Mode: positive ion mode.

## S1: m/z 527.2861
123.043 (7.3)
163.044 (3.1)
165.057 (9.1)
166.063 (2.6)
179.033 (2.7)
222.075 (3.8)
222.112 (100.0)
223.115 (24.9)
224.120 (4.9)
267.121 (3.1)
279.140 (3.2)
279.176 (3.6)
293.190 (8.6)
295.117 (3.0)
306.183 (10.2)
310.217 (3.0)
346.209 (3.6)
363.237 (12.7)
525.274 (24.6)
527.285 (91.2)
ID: Best ion formula, uncertain: C28H39N4O6+. Another ion of the same compound would help confirm this. RT 222 s.
Peak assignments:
- 527.285 = C28H39N4O6+ (precursor)
- 306.183 = C16H24N3O3+

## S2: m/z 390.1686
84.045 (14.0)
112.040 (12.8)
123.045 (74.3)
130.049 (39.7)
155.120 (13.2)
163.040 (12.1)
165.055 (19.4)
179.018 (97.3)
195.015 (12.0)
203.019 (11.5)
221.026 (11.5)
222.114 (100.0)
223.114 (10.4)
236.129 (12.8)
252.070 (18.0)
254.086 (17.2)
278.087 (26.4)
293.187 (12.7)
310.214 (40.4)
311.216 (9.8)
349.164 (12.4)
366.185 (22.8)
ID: Mass differences fit SO3 to 310.214. Fragments with one fitting formula: 112.040 C5H6NO2+, 84.045 C4H6NO+. RT 187 s.

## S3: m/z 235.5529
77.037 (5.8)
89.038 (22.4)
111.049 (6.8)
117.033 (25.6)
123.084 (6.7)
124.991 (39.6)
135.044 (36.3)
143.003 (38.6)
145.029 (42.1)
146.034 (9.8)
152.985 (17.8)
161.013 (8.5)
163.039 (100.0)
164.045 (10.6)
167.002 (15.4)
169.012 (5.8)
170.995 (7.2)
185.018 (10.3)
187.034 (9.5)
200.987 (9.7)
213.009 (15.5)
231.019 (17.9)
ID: No annotation. RT 154 s.

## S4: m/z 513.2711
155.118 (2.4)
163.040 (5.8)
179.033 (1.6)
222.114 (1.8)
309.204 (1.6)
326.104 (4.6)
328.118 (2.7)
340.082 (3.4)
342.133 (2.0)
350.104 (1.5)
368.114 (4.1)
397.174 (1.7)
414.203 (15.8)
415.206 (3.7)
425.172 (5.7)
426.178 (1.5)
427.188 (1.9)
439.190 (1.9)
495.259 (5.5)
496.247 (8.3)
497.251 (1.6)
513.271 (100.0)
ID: C27H37N4O6+; most likely C27H36N4O6 as [M+H]+. No structure assigned. RT 238 s.
Peak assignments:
- 513.271 = C27H37N4O6+ (precursor)
- 496.247 = C27H34N3O6+ (NH3 lost)
- 495.259 = C27H35N4O5+ (H2O lost)
- 439.190 = C24H27N2O6+ (C3H10N2 lost)
- 427.188 = C23H27N2O6+ (C4H10N2 lost)
- 425.172 = C23H25N2O6+ (C4H12N2 lost)
- 414.203 = C22H28N3O5+ (C5H9NO lost)
- 368.114 = C20H18NO6+
- 340.082 = C18H14NO6+
- 328.118 = C18H18NO5+
- 326.104 = C18H16NO5+
- 309.204 = C13H29N2O6+
- 222.114 = C12H16NO3+
- 163.040 = C9H7O3+
- 155.118 = C8H15N2O+

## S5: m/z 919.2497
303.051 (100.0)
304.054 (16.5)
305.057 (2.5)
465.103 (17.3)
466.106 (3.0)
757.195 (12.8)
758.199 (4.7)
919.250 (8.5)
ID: Tentatively Delphinidin-3-coumaroyl rutinoside-5-glucoside, CC1OC(OCC2OC(Oc3cc4c(OC5OC(CO)C(O)C(O)C5O)cc(O)cc4[o+]c3-c3cc(O)c(O)c(O)c3)C(O)C(O)C2O)C(O)C(O)C1OC(=O)C=Cc1ccc(O)cc1 or a related isomer (C42H47O23, [M]+). RT 217 s.
Possible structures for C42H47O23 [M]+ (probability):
- Delphinidin-3-coumaroyl rutinoside-5-glucoside, CC1OC(OCC2OC(Oc3cc4c(OC5OC(CO)C(O)C(O)C5O)cc(O)cc4[o+]c3-c3cc(O)c(O)c(O)c3)C(O)C(O)C2O)C(O)C(O)C1OC(=O)C=Cc1ccc(O)cc1 (0.54)
- CC1OC(OCC2OC(Oc3cc4c(OC5OC(CO)C(O)C(O)C5O)cc(O)cc4[o+]c3-c3cc(O)c(O)c(O)c3)C(O)C(O)C2O)C(O)C(OC(=O)C=Cc2ccc(O)cc2)C1O (0.04)
- something else (0.42)
Peak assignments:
- 919.250 = C42H47O23+ (precursor)
- 465.103 = C21H21O12+
- 303.051 = C15H11O7+

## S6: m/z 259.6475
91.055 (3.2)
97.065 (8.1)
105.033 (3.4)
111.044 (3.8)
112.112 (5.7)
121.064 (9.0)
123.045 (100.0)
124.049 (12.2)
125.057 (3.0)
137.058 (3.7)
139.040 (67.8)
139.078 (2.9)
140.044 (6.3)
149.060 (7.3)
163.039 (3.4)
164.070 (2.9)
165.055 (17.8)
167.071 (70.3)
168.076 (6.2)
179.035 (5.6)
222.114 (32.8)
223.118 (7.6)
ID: No confident match or formula. RT 223 s.

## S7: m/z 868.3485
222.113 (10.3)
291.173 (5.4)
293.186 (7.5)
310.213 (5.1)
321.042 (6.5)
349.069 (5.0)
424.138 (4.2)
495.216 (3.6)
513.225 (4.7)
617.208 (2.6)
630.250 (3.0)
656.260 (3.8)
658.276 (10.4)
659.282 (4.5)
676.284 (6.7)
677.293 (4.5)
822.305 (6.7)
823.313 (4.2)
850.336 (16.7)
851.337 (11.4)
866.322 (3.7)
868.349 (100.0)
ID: Mass differences fit H2O to 850.336, C2H6O to 822.305. RT 212 s.

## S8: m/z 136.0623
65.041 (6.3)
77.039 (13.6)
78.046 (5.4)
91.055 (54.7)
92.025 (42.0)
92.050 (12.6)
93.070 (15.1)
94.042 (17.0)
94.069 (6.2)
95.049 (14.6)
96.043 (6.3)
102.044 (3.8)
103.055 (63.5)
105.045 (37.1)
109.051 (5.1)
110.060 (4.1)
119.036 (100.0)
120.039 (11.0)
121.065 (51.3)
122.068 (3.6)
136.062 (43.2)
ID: Composition C5H6N5+; not identified further. Much of the strong signal is not assigned to this ion. RT 18 s.

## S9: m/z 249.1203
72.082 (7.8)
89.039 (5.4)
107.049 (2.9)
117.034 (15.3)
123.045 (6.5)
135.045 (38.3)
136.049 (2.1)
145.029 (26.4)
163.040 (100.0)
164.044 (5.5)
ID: Fragments with one fitting formula: 72.082 C4H10N+. RT 32 s.

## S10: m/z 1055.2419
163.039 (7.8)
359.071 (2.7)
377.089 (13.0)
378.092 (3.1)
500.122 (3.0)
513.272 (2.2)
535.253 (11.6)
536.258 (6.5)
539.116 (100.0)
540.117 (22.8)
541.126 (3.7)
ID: Composition C50H48NaO24+; not identified further. Much of the strong signal is not assigned to this ion. RT 242 s.

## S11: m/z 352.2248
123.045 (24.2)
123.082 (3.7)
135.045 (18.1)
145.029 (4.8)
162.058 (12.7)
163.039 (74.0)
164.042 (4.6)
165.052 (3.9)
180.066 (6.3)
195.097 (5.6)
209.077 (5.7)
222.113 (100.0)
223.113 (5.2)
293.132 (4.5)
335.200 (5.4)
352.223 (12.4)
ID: Tentative formulas, best first: C18H30N3O4+ (73% of fragment height). The first would be C18H29N3O4 as [M+H]+. Under C18H30N3O4+: main product ions: 335.200 C18H27N2O4+, 223.113 C16H15O+, 222.113 C12H16NO3+, 180.066 C9H10NO3+, 163.039 C9H7O3+, 145.029 C9H5O2+, 135.045 C8H7O2+. RT 53 s.

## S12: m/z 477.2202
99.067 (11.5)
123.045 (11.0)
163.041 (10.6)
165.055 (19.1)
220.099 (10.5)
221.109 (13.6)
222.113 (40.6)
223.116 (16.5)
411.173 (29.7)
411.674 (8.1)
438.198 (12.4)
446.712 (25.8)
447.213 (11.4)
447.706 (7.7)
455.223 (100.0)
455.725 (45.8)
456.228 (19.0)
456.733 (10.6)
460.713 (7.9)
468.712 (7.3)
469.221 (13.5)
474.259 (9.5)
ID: Mass differences fit CH2O to 447.213. RT 210 s.

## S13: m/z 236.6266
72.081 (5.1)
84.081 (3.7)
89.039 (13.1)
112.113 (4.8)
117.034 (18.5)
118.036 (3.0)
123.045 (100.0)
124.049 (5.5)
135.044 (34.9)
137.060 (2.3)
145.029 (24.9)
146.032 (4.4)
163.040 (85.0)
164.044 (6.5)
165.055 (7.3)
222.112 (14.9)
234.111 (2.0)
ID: Unknown. RT 205 s.

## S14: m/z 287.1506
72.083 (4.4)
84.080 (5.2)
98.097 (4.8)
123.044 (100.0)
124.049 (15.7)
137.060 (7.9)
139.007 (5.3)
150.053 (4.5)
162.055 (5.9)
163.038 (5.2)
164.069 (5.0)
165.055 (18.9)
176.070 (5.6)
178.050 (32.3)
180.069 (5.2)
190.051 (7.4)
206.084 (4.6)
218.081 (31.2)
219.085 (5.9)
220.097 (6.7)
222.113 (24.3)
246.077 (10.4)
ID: Tentative formulas, best first: C15H19N4O2+ (75% of fragment height). The first would be C15H18N4O2 as [M+H]+. RT 192 s.

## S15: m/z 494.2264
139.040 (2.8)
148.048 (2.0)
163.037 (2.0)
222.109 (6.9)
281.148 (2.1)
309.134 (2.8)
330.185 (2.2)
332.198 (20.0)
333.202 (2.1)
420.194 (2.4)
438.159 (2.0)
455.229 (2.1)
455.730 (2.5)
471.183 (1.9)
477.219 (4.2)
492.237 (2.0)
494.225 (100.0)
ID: Best ion formula, uncertain: C25H33N3NaO6+. RT 205 s.
Possible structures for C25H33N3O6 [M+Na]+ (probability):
- O=C(C=Cc1ccc(O)c(O)c1)NCCCNCCCCNC(=O)CCc1ccc(O)c(O)c1 (0.13)
- O=C(C=Cc1ccc(O)c(O)c1)NCCCCNCCCNC(=O)CCc1ccc(O)c(O)c1 (0.06)
- something else (0.81)
Peak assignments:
- 494.225 = C25H33N3NaO6+ (precursor)
- 420.194 = C24H26N3O4+ (CH7NaO2 lost)
- 281.148 = C12H22N2NaO4+
- 222.109 = C7H16N3O5+
- 148.048 = C5H7N3NaO+
- 139.040 = C7H7O3+

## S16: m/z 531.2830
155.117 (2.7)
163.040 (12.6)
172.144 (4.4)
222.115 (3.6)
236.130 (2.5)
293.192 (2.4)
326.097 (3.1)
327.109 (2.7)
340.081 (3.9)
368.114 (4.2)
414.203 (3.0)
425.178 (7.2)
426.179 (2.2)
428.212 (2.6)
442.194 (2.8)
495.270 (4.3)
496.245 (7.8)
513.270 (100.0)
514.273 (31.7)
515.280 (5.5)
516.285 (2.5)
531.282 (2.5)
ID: Best ion formula, uncertain: C27H39N4O7+. Another ion of the same compound would help confirm this. RT 237 s.
Peak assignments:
- 531.282 = C27H39N4O7+ (precursor)
- 513.270 = C27H37N4O6+ (H2O lost)
- 496.245 = C27H34N3O6+ (H2O + NH3 lost)
- 172.144 = C8H18N3O+
- 163.040 = C9H7O3+

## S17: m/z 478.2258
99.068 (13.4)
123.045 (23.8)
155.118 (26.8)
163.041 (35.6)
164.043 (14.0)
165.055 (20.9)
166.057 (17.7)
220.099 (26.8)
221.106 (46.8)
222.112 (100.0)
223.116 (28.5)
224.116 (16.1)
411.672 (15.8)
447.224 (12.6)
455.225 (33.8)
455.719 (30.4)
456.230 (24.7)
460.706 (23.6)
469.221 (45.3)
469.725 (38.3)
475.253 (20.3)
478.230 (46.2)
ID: No confident match or formula. RT 203 s.

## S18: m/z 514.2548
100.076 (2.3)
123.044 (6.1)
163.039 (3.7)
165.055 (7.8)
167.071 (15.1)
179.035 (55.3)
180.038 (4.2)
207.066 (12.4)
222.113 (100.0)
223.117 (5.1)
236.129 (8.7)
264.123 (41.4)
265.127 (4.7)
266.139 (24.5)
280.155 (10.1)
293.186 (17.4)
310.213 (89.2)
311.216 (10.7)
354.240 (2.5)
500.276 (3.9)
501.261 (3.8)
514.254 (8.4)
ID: C27H36N3O7+; most likely C27H35N3O7 as [M+H]+. No structure assigned. A better scan would help confirm this. RT 223 s.
Peak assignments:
- 514.254 = C27H36N3O7+ (precursor)
- 310.213 = C16H28N3O3+
- 293.186 = C16H25N2O3+
- 280.155 = C15H22NO4+
- 266.139 = C14H20NO4+
- 264.123 = C14H18NO4+
- 236.129 = C13H18NO3+
- 222.113 = C12H16NO3+
- 207.066 = C11H11O4+
- 179.035 = C9H7O4+
- 167.071 = C9H11O3+
- 165.055 = C9H9O3+

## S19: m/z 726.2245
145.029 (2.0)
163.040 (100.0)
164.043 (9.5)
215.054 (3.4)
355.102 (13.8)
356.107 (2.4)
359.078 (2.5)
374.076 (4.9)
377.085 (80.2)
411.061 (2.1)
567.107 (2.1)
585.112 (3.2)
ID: [2M+NH4]+ of C16H18O9; best candidate, uncertain: Chlorogenic Acid, O=C(C=Cc1ccc(O)c(O)c1)OC1CC(O)(C(=O)O)CC(O)C1O. Another ion of the same compound would help confirm this. RT 156 s.
Peak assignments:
- 355.102 = C16H19O9+
- 163.040 = C9H7O3+

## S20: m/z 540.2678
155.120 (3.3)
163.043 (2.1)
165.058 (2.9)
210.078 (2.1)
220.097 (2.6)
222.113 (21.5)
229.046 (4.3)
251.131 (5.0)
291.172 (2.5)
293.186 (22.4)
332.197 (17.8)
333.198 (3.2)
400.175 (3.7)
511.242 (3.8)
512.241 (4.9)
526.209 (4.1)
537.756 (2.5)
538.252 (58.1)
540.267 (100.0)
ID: C27H39N3NaO7+; most likely C27H39N3O7 as [M+Na]+. No structure assigned. Likely class: Phenols. Another ion of the same compound would help confirm this. RT 224 s.
Peak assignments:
- 540.267 = C27H39N3NaO7+ (precursor)
- 512.241 = C25H35N3NaO7+ (C2H4 lost)
- 511.242 = C26H36N2NaO7+ (CH3N lost)
- 222.113 = C12H16NO3+
- 220.097 = C12H14NO3+

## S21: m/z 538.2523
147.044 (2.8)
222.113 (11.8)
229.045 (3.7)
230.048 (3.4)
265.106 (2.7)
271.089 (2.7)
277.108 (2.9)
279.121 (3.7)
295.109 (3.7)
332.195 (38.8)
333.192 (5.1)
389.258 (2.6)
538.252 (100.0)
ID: C27H37N3NaO7+; most likely C27H37N3O7 as [M+Na]+. No structure assigned. Another ion of the same compound would help confirm this. RT 225 s.
Peak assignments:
- 538.252 = C27H37N3NaO7+ (precursor)
- 332.195 = C16H27N3NaO3+
- 265.106 = C12H18NaO5+
- 222.113 = C12H16NO3+
- 147.044 = C9H7O2+

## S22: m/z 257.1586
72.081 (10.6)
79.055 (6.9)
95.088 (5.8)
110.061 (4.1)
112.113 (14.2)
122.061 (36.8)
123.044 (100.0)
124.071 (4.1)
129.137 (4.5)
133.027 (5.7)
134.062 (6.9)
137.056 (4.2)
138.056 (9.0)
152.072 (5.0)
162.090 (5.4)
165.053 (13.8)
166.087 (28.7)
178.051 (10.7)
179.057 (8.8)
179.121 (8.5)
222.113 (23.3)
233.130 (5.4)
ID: Fragments with one fitting formula: 79.055 C6H7+, 72.081 C4H10N+. RT 192 s.

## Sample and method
Study organism: Homo sapiens
Instrument: maXis
Preparation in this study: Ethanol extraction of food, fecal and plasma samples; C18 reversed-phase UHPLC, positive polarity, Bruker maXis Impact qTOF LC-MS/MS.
Sample metadata: method: C18 RP-UHPLC, positive polarity, Bruker maXis Impact; extract: ethanol
Project: CIAO C18-LC-MS/MS Positive Polarity
Keywords: fecal, plasma, food
